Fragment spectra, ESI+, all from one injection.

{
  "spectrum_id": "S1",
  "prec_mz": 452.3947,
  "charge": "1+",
  "peakList": {"62.9822": 3,"89.0598": 100,"93.0700": 3,"133.0861": 59,"151.0967": [5, "C6H15O4+"],"156.9641": 2,"165.0912": [20, "C10H13O2+"],"177.1123": 7,"195.1242": 4,"239.1493": [53, "C10H23O6+"],"421.2106": 8}
}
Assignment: Ion C24H54NO6+, likely [M+NH4]+ of C24H50O6; structure open. Retention 466 s.
Possible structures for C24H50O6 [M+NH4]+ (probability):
- CCCCCCCCCCCCCCOCCOCCOCCOCCOCCO: 47%
- other: 53%

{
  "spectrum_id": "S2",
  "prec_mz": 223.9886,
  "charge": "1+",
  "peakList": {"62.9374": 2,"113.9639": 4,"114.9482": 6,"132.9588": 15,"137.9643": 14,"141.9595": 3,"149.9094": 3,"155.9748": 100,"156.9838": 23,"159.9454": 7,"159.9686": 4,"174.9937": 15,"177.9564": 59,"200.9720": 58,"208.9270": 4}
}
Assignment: Likely inorganic or metal-containing ion. Retention 464 s.

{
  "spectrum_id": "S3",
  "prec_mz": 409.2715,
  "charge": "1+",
  "peakList": {"55.0546": 2,"57.0341": [9, "C3H5O+"],"57.0704": [9, "C4H9+"],"69.0702": [10, "C5H9+"],"71.0858": [6, "C5H11+"],"81.0702": [8, "C6H9+"],"83.0857": [12, "C6H11+"],"85.1014": [5, "C6H13+"],"89.0601": [4, "C4H9O2+"],"95.0858": [8, "C7H11+"],"97.1013": [15, "C7H13+"],"109.1013": [4, "C8H13+"],"111.1171": [7, "C8H15+"],"112.9999": [77, "CH6O4P+"],"151.0754": [9, "C9H11O2+"],"169.0262": [100, "C4H10O5P+"],"191.1064": 2}
}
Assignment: Ion C20H42O6P+, likely [M+H]+ of C20H41O6P; structure open. Retention 465 s.
Possible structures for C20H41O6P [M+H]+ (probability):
- CCCCCCCCCCCCCCCC1OCC(COP(=O)(O)OC)O1 (in silico): 19%
- other: 81%

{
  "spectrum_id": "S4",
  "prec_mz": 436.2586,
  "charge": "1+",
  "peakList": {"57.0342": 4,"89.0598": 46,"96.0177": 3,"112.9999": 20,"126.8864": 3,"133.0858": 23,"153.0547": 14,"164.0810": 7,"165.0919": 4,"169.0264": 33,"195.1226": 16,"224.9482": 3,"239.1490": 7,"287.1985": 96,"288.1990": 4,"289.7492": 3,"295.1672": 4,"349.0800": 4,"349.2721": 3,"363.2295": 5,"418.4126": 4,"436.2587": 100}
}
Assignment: By mass alone: 153.0547 C8H9O3+, 89.0598 C4H9O2+. Often a marker: 89.0598 (polyethylene glycol unit); isomers are possible. Retention 466 s.

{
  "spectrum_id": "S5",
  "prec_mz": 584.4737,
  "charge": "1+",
  "peakList": {"87.0440": [5, "C4H7O2+"],"89.0598": [100, "C4H9O2+"],"133.0861": [61, "C6H13O3+"],"177.1124": [20, "C8H17O4+"],"221.1393": 2,"283.1751": 2,"371.2283": [19, "C16H35O9+"]}
}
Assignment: [M+NH4]+ of C30H62O9; a weak lead is CCCCCCCCCCCCCCOCCOCCOCCOCCOCCOCCOCCOCCO or something close to it. Retention 462 s.
Possible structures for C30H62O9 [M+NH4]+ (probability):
- CCCCCCCCCCCCCCOCCOCCOCCOCCOCCOCCOCCOCCO: 60%
- other: 40%

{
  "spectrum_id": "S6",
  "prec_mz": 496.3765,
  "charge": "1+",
  "peakList": {"57.0340": [6, "C3H5O+"],"57.0704": [33, "C4H9+"],"62.0605": [62, "C2H8NO+"],"68.0580": 5,"69.0705": [10, "C5H9+"],"71.0860": [25, "C5H11+"],"75.0443": [31, "C3H7O2+"],"81.0701": [9, "C6H9+"],"84.0856": 6,"85.1014": [13, "C6H13+"],"86.0965": [19, "C5H12N+"],"95.0861": [10, "C7H11+"],"97.1013": [7, "C7H13+"],"98.9841": [42, "H4O4P+"],"99.1171": [5, "C7H15+"],"104.1070": [85, "C5H14NO+"],"155.0107": [70, "C3H8O5P+"],"173.0212": [8, "C3H10O6P+"],"184.0733": [100, "C5H15NO4P+"],"271.1697": 6,"295.2687": 6,"323.3502": 46,"341.3057": [57, "C21H41O3+ loss of C4H14NO3P"],"341.3626": 13,"342.3082": 13,"401.0154": 6,"417.6663": 6,"477.3533": 9}
}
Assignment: Likely the lipid LPE O-20:0 (C25H54NO6P, [M+H]+). Retention 458 s.

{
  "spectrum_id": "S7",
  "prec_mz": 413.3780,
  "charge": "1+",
  "peakList": {"57.0704": 3,"97.1011": 2,"107.0858": 2,"109.1003": 2,"121.1013": 2,"133.1013": 2,"135.1166": [4, "C10H15+"],"149.0963": [81, "C10H13O+"],"150.0989": 3,"151.0752": 19,"161.0964": 3,"163.1118": 3,"175.1118": [55, "C12H15O+"],"176.1160": 3,"189.0915": 4,"189.1275": [100, "C13H17O+"],"190.1305": 5,"191.1069": 10,"203.1434": [25, "C14H19O+"],"204.1463": 2,"217.1588": 3,"258.7192": 2,"337.2042": 3,"380.0802": 2,"381.7426": 2,"413.3793": [25, "C29H49O+ precursor"]}
}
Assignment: [M+H-H2O]+ of C29H50O2; a weak lead is alpha-Tocopherol, Cc1c(C)c2c(c(C)c1O)CCC(C)(CCCC(C)CCCC(C)CCCC(C)C)O2 or something close to it. Retention 464 s.
Possible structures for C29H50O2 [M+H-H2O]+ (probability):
- alpha-Tocopherol, Cc1c(C)c2c(c(C)c1O)CCC(C)(CCCC(C)CCCC(C)CCCC(C)C)O2: 67%
- other: 33%

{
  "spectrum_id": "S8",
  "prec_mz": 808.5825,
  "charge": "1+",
  "peakList": {"57.0704": [4, "C4H9+"],"67.0546": 4,"69.0702": 2,"71.0859": [5, "C5H11+"],"81.0699": [5, "C6H9+"],"83.0858": 3,"85.1014": 2,"86.0966": [49, "C5H12N+"],"95.0857": [9, "C7H11+"],"109.1011": 2,"146.9819": [100, "C2H5NaO4P+"],"184.0730": 4,"206.2352": 2,"603.5407": 3,"625.5167": 19,"779.2814": 2}
}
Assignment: Ion C44H84NNaO8P+, likely [M+Na]+ of C44H84NO8P; structure open. Retention 467 s.

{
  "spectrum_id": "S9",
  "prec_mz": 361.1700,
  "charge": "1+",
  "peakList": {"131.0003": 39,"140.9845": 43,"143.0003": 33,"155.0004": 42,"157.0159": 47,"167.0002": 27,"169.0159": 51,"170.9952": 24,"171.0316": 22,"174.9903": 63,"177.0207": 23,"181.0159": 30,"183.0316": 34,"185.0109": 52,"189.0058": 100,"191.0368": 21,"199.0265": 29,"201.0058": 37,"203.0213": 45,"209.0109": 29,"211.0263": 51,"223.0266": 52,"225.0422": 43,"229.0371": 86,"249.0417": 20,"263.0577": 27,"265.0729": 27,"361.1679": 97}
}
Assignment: Probably not a sample metabolite as such: nickel adduct ion, NiC17H35O2S+. Retention 467 s.

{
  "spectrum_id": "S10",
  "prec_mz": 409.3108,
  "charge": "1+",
  "peakList": {"69.0701": [7, "C5H9+"],"81.0702": [13, "C6H9+"],"93.0700": [12, "C7H9+"],"95.0856": [23, "C7H11+"],"105.0699": [11, "C8H9+"],"107.0855": [12, "C8H11+"],"109.1014": [13, "C8H13+"],"112.9999": 27,"119.0856": [7, "C9H11+"],"121.1013": [9, "C9H13+"],"123.1169": [7, "C9H15+"],"133.1011": [7, "C10H13+"],"135.1169": [17, "C10H15+"],"147.1173": [12, "C11H15+"],"149.1326": [6, "C11H17+"],"151.0756": [100, "C9H11O2+"],"161.1329": [9, "C12H17+"],"165.0912": [9, "C10H13O2+"],"169.0262": 30,"189.0911": [17, "C12H13O2+"],"189.1640": [9, "C14H21+"],"191.1068": [27, "C12H15O2+"],"203.1067": [11, "C13H15O2+"],"203.1796": [15, "C15H23+"],"205.1226": [7, "C13H17O2+"],"367.1969": 12,"368.1994": 12,"409.3105": [27, "C28H41O2+ precursor"]}
}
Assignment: Ion formula C28H41O2+; adduct and structure open. This scan alone may not settle the call. Retention 461 s.
Possible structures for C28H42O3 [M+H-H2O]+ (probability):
- 13'-Hydroxy-gamma-tocotrienol, CC(=CCCC(C)=CCCC(C)=CCCC1(C)CCc2cc(O)c(C)c(C)c2O1)CO: 10%
- other: 90%

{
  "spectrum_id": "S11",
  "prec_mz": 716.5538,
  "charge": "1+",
  "peakList": {"59.0496": [11, "C3H7O+"],"87.0444": [10, "C4H7O2+"],"89.0598": [100, "C4H9O2+"],"113.9331": 7,"133.0861": [67, "C6H13O3+"],"177.1126": [21, "C8H17O4+"],"209.0208": 6,"424.4096": 6,"434.8625": 7}
}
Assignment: Ion C36H78NO12+, likely [M+NH4]+ of C36H74O12; structure open. Retention 457 s.
Possible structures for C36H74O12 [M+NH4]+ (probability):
- CCCCCCCCCCCCCCOCCOCCOCCOCCOCCOCCOCCOCCOCCOCCOCCO: 46%
- other: 54%

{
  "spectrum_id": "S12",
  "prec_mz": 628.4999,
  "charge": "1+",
  "peakList": {"59.0495": 3,"87.0443": [7, "C4H7O2+"],"89.0599": [100, "C4H9O2+"],"133.0861": [59, "C6H13O3+"],"177.1122": [17, "C8H17O4+"],"415.2534": [12, "C18H39O10+"]}
}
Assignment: [M+NH4]+ of C32H66O10; a weak lead is CCCCCCCCCCCCCCOCCOCCOCCOCCOCCOCCOCCOCCOCCO or something close to it. Class: Organooxygen compounds. Retention 460 s.
Possible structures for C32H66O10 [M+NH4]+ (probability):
- CCCCCCCCCCCCCCOCCOCCOCCOCCOCCOCCOCCOCCOCCO: 66%
- other: 34%

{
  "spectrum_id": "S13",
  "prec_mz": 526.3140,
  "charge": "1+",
  "peakList": {"56.9354": 3,"57.0704": [17, "C4H9+"],"60.0449": [16, "C2H6NO+"],"71.0859": [13, "C5H11+"],"81.0701": [6, "C6H9+"],"85.1014": [7, "C6H13+"],"88.0395": [61, "C3H6NO2+"],"89.0596": [11, "C4H9O2+"],"95.0858": [14, "C7H11+"],"97.1011": 3,"98.9842": [6, "H4O4P+"],"104.1069": [14, "C5H14NO+"],"106.0501": [38, "C3H8NO3+"],"109.1011": [5, "C8H13+"],"123.9580": 3,"133.0857": 3,"155.0107": [36, "C3H8O5P+"],"173.0216": [4, "C3H10O6P+"],"184.0736": [12, "C5H15NO4P+"],"200.8801": 3,"298.1269": 3,"341.3054": [100, "C21H41O3+ loss of C3H8NO6P"],"342.3099": 6,"354.3011": [11, "C21H40NO3+ loss of C3H9O6P"],"421.2714": [6, "C21H42O6P+ loss of C3H7NO3"]}
}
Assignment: A weak lead: LPS 18:0, C24H48NO9P, [M+H]+. Retention 466 s.

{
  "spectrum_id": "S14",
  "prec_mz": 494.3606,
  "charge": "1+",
  "peakList": {"55.0547": 3,"57.0704": [4, "C4H9+"],"58.0655": 3,"67.0548": 2,"69.0701": 4,"71.0860": 4,"81.0703": 3,"83.0858": 3,"84.0811": [13, "C5H10N+"],"85.1012": 3,"95.0855": [9, "C7H11+"],"97.1015": [4, "C7H13+"],"98.9842": [8, "H4O4P+"],"155.0107": [28, "C3H8O5P+"],"236.1522": 2,"238.0935": 2,"322.3469": [100, "C22H44N+ loss of C3H9O6P"],"323.3512": 13,"329.8005": 2,"340.3582": [40, "C22H46NO+ loss of C3H7O5P"],"341.3056": [16, "C21H41O3+ loss of C4H12NO3P"],"420.3245": [4, "C22H47NO4P+ loss of C3H6O2"],"454.2856": 2,"476.3496": [17, "C25H51NO5P+ loss of H2O"],"494.3649": [18, "C25H53NO6P+ precursor"]}
}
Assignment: Likely the lipid LPE O-20:1 (C25H52NO6P, [M+H]+). Retention 460 s.

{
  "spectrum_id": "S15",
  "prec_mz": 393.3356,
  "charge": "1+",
  "peakList": {"57.0703": [15, "C4H9+"],"69.0702": [8, "C5H9+"],"71.0859": [11, "C5H11+"],"85.1013": [8, "C6H13+"],"95.0854": [19, "C7H11+"],"98.9849": 9,"123.0445": [100, "C7H7O2+"],"155.0105": 77,"322.9670": 8,"375.3264": [9, "C25H43O2+ loss of H2O"]}
}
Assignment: Ion C25H45O3+, likely [M+H]+ of C25H44O3; structure open. Retention 462 s.
Possible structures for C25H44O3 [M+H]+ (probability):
- Miaolinolide, C=C1OC(=O)C(=CCCCCCCCCCCCCCCCCCCC)C1O: 6%
- [3,4-di(nonoxy)phenyl]methanol, CCCCCCCCCOc1ccc(CO)cc1OCCCCCCCCC: 4%
- other: 90%

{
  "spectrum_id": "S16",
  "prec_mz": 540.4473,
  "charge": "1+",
  "peakList": {"87.0442": 3,"89.0598": 100,"133.0860": 62,"177.1123": 15,"239.1485": 3,"283.1745": 3,"327.2017": [24, "C14H31O8+"]}
}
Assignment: [M+NH4]+ of C28H58O8; a weak lead is CCCCCCCCCCCCCCOCCOCCOCCOCCOCCOCCOCCO or something close to it. Retention 463 s.
Possible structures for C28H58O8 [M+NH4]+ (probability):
- CCCCCCCCCCCCCCOCCOCCOCCOCCOCCOCCOCCO: 61%
- other: 39%

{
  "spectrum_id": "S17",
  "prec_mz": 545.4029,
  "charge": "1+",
  "peakList": {"59.0495": [2, "C3H7O+"],"67.0546": [1, "C5H7+"],"69.0704": [2, "C5H9+"],"74.9347": 1,"75.0895": 1,"81.0701": [3, "C6H9+"],"95.0855": [2, "C7H11+"],"137.0004": 3,"145.0860": [8, "C7H13O3+"],"155.0107": 12,"248.2051": 1,"281.0780": 7,"419.0177": 2,"545.4028": [100, "C28H58NaO8+ precursor"]}
}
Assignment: [M+Na]+ of C28H58O8; a weak lead is CCCCCCCCCCCCCCOCCOCCOCCOCCOCCOCCOCCO or something close to it. Another ion of the same compound would help confirm this. Retention 463 s.

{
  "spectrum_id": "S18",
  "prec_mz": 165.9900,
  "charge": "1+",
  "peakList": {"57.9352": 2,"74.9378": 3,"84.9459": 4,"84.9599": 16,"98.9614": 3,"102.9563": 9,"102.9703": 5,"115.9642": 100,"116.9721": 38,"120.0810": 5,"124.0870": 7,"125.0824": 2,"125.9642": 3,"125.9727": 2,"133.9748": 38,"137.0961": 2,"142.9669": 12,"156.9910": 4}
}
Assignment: Likely inorganic or metal-containing ion. Retention 457 s.

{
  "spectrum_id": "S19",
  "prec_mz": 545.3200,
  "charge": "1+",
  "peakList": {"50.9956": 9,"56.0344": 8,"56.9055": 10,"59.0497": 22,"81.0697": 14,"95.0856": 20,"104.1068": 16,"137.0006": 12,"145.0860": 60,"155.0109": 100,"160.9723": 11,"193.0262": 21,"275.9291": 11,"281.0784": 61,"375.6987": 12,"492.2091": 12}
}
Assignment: Formula candidates: C28H46N2NaO7+, score 0.41. By mass alone: 145.0860 C7H13O3+, 104.1068 C5H14NO+, 95.0856 C7H11+, 81.0697 C6H9+, 59.0497 C3H7O+. Often a marker: 104.1068 (choline); isomers are possible. Retention 461 s.

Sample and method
Source: Mus musculus
Acquired on: Q Exactive
Extract: methanol-water (1:1)
Method: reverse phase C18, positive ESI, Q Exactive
Study: ABX 3D Mouse Plates 1-16
MassIVE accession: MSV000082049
